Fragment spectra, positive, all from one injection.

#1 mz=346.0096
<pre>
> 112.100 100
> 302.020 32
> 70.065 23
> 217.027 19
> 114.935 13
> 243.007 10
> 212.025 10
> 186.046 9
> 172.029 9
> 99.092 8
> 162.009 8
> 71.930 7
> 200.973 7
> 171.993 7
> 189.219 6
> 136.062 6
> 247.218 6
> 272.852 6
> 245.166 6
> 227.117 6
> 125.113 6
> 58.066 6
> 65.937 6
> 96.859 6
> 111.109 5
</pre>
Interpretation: Losses from the precursor: CO2 to 302.020. Low-mass fragments fit 99.092 C5H11N2+, 70.065 C4H8N+, 58.066 C3H8N+. Retention 0.7 min.

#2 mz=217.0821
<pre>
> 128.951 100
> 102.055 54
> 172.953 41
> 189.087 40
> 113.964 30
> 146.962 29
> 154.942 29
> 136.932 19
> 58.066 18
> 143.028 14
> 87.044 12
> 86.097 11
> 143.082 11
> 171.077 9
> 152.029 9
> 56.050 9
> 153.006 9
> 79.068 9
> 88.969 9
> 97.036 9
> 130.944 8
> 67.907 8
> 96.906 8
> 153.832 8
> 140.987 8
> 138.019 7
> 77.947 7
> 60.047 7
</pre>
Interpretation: Ion formula probably C8H13N2O5+. Retention 0.7 min.

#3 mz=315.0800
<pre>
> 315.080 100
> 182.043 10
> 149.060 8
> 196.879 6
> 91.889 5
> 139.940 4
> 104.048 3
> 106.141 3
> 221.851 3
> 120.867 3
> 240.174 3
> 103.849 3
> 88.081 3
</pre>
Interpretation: The ion is C10H16N2NaO8+. This scan alone may not settle the call. Retention 0.7 min.

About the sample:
MS platform: Q Exactive
Study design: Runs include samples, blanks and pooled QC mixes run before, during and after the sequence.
Dataset: Laboratory UC Berkeley Metabolomics
